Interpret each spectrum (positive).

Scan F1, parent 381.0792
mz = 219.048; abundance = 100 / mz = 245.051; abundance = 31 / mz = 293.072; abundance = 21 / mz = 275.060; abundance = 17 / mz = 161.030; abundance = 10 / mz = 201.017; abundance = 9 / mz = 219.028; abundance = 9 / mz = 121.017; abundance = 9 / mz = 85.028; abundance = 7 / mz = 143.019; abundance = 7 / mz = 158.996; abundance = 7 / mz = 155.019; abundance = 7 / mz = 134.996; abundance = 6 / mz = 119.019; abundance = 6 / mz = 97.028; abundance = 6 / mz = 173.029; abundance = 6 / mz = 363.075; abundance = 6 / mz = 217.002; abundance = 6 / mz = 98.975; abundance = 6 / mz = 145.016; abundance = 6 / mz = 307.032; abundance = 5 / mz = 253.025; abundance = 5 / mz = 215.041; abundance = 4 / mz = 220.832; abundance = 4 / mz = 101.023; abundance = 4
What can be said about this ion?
Ion formula probably C15H18NaO10+. Confidence 0.57. Observed at 93 s.
Peak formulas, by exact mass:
  m/z 245.051 C6H13O10+
  m/z 219.048 C6H12NaO7+
  m/z 215.041 C5H11O9+
  m/z 201.017 C9H6NaO4+
  m/z 173.029 C3H9O8+
  m/z 155.019 C3H7O7+
  m/z 143.019 C2H7O7+
  m/z 97.028 C5H5O2+
  m/z 85.028 C4H5O2+

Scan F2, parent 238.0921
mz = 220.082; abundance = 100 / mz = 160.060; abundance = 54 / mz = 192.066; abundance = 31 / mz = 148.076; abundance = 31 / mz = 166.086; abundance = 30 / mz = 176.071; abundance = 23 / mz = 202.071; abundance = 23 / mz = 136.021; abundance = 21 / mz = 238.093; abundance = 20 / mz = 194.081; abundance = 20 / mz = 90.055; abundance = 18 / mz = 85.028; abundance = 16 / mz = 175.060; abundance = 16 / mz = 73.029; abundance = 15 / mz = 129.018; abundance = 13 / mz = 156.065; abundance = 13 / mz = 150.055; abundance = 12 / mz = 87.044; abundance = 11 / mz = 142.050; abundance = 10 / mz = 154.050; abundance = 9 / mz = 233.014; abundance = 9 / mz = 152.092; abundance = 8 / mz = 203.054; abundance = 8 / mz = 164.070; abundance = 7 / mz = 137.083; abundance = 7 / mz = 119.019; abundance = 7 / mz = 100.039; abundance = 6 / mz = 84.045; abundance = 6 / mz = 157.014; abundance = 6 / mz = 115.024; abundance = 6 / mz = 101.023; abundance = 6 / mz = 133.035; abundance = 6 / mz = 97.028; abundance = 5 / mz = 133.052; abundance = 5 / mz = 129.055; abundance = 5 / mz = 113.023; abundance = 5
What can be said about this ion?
Ion formula probably C8H16NO7+. Confidence 0.86. Observed at 97 s.
Chance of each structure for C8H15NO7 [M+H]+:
  N-acetyl-glucosaminic acid, CC(=O)NC(C(=O)O)C(O)C(O)C(O)CO, p=0.25
  Fructosyl-glycine, O=C(O)CNCC(=O)C(O)C(O)C(O)CO, p=0.10
  none of these, p=0.65
Peak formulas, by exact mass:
  m/z 238.093 C8H16NO7+ precursor
  m/z 220.082 C8H14NO6+
  m/z 203.054 C8H11O6+
  m/z 202.071 C8H12NO5+
  m/z 175.060 C7H11O5+
  m/z 160.060 C6H10NO4+
  m/z 157.014 C6H5O5+
  m/z 156.065 C7H10NO3+
  m/z 154.050 C7H8NO3+
  m/z 152.092 C5H14NO4+
  m/z 142.050 C6H8NO3+
  m/z 129.055 C6H9O3+
  m/z 129.018 C5H5O4+
  m/z 113.023 C5H5O3+
  m/z 101.023 C4H5O3+
  m/z 100.039 C4H6NO2+
  m/z 97.028 C5H5O2+
  m/z 90.055 C3H8NO2+
  m/z 87.044 C4H7O2+
  m/z 85.028 C4H5O2+
  m/z 84.045 C4H6NO+
  m/z 73.029 C3H5O2+

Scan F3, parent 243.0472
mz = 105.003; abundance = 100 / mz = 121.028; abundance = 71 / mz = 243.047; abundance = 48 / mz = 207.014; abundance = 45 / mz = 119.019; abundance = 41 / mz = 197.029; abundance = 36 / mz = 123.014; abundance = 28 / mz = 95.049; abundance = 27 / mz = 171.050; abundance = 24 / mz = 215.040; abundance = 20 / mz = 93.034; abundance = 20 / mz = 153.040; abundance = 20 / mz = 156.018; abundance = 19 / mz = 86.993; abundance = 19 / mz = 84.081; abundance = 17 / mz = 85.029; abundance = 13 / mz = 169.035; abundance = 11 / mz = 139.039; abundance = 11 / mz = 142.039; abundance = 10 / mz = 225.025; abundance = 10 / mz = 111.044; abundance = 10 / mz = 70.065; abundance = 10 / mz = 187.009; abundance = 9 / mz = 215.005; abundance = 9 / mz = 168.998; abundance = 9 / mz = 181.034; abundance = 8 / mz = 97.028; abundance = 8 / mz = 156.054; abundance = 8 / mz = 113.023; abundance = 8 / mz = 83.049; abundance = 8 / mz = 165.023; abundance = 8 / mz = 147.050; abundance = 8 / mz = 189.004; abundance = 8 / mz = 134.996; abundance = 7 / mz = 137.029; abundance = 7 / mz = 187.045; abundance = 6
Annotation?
Small ions: 113.023 C5H5O3+, 111.044 C6H7O2+, 97.028 C5H5O2+, 93.034 C6H5O+, 85.029 C4H5O2+, 83.049 C5H7O+. Observed at 99 s.

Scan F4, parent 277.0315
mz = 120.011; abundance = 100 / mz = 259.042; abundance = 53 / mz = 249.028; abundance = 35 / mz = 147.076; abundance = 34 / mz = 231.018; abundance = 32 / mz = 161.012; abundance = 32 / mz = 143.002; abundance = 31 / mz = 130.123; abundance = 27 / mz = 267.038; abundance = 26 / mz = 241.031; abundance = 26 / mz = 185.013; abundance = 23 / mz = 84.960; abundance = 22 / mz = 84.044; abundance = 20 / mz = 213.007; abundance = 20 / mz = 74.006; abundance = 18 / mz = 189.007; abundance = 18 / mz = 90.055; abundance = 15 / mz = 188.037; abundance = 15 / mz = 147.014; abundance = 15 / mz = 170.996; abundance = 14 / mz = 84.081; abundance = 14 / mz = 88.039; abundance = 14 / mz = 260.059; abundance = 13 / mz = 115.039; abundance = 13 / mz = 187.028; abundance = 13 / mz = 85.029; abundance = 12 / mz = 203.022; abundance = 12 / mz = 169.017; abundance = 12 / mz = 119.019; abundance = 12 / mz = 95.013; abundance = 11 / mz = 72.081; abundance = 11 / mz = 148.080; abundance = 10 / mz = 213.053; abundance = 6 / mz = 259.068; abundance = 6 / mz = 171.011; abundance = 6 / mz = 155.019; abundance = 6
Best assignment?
Small ions: 115.039 C5H7O3+, 95.013 C5H3O2+, 90.055 C3H8NO2+, 88.039 C3H6NO2+, 85.029 C4H5O2+, 84.044 C4H6NO+, 72.081 C4H10N+. Observed at 102 s.

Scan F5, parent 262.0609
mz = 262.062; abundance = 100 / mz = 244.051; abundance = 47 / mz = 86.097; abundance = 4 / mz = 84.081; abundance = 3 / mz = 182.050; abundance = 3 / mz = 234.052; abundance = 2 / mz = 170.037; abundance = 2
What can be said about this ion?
Ion formula probably C8H14NaO8+. What was isolated is the M+1 isotope of that ion. Observed at 107 s.

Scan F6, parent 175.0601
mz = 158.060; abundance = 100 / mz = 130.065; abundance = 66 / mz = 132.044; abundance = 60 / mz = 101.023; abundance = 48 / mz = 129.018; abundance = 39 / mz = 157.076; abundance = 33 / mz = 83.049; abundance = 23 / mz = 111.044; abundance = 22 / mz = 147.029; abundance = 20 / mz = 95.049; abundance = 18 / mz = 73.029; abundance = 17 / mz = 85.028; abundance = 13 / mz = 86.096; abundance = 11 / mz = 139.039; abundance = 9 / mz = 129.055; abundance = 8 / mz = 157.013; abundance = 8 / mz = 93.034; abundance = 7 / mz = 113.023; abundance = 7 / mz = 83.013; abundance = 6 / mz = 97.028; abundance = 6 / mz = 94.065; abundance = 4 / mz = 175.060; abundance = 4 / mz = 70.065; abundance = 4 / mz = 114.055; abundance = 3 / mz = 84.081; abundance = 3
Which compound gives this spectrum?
Losses from the precursor: C2H4 to 147.029, C2H6O to 129.018, CH2O2 + H2O to 111.044. Small ions: 147.029 C5H7O5+, 129.018 C5H5O4+, 113.023 C5H5O3+, 111.044 C6H7O2+, 101.023 C4H5O3+, 97.028 C5H5O2+, 95.049 C6H7O+, 85.028 C4H5O2+, 83.049 C5H7O+, 83.013 C4H3O2+, 73.029 C3H5O2+. Observed at 109 s.

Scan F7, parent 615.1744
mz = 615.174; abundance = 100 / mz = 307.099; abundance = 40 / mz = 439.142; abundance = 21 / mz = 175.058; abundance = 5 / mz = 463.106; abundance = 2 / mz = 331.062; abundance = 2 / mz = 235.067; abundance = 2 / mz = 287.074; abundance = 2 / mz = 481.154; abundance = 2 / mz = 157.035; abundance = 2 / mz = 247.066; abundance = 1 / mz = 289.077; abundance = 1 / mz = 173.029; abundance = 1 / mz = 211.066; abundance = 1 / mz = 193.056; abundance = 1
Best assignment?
Ion C21H36NaO19+, likely [M+Na]+ of C21H36O19; structure open. Confidence 0.90. Observed at 114 s.
Peak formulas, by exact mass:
  m/z 615.174 C21H36NaO19+ precursor
  m/z 463.106 C16H24NaO14+
  m/z 439.142 C15H28NaO13+
  m/z 331.062 C11H16NaO10+
  m/z 307.099 C10H20NaO9+
  m/z 287.074 C10H16NaO8+
  m/z 175.058 C5H12NaO5+

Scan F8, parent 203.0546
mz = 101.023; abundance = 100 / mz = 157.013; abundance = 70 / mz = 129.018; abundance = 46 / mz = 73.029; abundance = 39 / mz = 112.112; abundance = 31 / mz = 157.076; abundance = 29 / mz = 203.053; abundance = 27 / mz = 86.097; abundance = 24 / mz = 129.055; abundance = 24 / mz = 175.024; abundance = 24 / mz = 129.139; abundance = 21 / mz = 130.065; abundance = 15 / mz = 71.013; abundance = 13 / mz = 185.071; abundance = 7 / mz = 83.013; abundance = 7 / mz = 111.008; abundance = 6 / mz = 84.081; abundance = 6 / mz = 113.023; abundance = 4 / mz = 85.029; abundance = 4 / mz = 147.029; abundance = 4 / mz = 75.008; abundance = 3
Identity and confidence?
Losses from the precursor: C2H4 to 175.024, C2H6O to 157.013, C2H2O3 to 129.055, C5H8O4 to 71.013. Small ions: 157.013 C6H5O5+, 129.055 C6H9O3+, 129.018 C5H5O4+, 111.008 C5H3O3+, 101.023 C4H5O3+, 83.013 C4H3O2+, 73.029 C3H5O2+, 71.013 C3H3O2+. Observed at 117 s.

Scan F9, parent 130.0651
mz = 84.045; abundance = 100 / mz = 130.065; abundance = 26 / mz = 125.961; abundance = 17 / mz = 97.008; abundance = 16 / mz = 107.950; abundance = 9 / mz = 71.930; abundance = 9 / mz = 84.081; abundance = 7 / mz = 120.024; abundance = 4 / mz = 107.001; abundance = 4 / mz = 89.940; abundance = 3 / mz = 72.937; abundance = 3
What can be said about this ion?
Ion formula probably C9H8N+. May be an in-source fragment. Some main peaks are unassigned, so the spectrum may be mixed. Observed at 118 s.

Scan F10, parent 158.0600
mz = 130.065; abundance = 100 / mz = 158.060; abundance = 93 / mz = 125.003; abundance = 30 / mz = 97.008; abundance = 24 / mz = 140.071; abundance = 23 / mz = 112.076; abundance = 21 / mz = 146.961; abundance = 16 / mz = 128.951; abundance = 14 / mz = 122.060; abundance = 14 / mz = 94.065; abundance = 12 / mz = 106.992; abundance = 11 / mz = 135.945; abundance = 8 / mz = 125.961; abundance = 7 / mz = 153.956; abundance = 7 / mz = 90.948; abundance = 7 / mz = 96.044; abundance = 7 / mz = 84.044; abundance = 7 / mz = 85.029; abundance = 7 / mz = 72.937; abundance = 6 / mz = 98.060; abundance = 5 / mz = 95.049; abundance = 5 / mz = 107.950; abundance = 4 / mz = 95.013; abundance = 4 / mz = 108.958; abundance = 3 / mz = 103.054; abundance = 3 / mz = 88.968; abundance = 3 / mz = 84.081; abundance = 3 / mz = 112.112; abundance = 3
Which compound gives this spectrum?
Ion formula probably C10H8NO+. May be an in-source fragment. Observed at 123 s.

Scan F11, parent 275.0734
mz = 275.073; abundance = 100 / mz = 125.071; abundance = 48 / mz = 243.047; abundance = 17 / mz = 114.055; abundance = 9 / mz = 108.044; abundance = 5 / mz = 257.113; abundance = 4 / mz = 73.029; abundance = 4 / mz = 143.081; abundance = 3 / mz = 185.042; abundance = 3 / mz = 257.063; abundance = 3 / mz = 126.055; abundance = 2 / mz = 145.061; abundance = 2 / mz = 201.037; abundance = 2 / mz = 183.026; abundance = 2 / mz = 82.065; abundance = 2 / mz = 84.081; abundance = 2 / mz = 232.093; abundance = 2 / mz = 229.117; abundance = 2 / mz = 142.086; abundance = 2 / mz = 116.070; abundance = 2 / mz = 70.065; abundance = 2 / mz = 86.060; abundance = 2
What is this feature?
Composition C9H16NaO8+; not identified further. This scan alone may not settle the call. Observed at 126 s.

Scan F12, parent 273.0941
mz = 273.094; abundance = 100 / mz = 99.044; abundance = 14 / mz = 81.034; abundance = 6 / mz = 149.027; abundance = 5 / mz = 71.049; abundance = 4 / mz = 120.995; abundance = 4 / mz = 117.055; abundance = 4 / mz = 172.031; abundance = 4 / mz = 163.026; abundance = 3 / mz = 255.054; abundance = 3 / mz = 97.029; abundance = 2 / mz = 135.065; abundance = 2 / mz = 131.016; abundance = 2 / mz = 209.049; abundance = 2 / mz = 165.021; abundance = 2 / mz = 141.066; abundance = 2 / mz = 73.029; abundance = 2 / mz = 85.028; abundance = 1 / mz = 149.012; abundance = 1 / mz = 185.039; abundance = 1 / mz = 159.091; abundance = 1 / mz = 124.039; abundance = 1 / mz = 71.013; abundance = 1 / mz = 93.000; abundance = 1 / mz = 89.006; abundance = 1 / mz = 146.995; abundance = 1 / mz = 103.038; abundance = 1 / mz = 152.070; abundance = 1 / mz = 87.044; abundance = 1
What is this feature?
Small ions: 141.066 C6H9N2O2+, 135.065 C5H11O4+, 117.055 C5H9O3+, 99.044 C5H7O2+, 97.029 C5H5O2+, 85.028 C4H5O2+, 81.034 C5H5O+, 73.029 C3H5O2+, 71.049 C4H7O+. Observed at 132 s.

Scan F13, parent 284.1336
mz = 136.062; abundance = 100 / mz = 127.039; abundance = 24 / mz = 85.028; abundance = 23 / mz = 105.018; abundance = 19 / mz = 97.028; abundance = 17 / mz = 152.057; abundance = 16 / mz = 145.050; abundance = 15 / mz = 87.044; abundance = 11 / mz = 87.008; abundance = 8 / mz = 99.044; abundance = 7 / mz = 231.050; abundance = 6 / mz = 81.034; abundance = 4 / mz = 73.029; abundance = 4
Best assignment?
Ion formula probably C10H22NO8+. Another ion of the same compound would help confirm this. Observed at 139 s.

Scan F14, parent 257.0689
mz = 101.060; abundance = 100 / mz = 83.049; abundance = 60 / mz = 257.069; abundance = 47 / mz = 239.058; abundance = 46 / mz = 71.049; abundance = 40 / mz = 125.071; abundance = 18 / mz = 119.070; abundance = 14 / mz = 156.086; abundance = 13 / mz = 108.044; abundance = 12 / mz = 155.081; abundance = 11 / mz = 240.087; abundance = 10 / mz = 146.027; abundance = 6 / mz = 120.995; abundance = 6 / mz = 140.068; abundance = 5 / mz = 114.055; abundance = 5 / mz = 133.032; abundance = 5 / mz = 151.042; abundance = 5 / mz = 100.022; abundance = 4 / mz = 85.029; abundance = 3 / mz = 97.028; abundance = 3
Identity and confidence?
Tentative formulas, best first: C10H14N2O4P+ 0.72; C8H17O7S+ 0.25. The first would be C10H13N2O4P as [M+H]+. If C10H14N2O4P+: fragment formulas: 239.058 C10H12N2O3P+, 125.071 C6H9N2O+, 108.044 C6H6NO+, 83.049 C5H7O+, 71.049 C4H7O+. Losses from the precursor: H2O to 239.058. Observed at 141 s.

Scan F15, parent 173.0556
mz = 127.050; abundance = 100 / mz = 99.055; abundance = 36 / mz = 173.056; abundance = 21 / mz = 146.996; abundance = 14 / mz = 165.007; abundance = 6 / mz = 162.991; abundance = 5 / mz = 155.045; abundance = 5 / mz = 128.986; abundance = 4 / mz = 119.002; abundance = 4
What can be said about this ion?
Ion C6H9N2O4+, likely [M+H]+ of C6H8N2O4; structure open. Confidence 0.90. Observed at 149 s.
Peak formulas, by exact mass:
  m/z 173.056 C6H9N2O4+ precursor
  m/z 155.045 C6H7N2O3+
  m/z 127.050 C5H7N2O2+
  m/z 99.055 C4H7N2O+

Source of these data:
Organism: Solanum lycopersicum
MS platform: Q Exactive
Study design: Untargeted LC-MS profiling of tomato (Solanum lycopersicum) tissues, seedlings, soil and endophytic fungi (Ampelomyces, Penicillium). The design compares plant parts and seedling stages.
Time: 3 days post planting
Material: Seedling
Method: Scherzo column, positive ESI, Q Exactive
Extract: methanol-water (1:1)
Dataset: Tomato Endophyte Positive Mode
Tags: Tomato, Endophyte
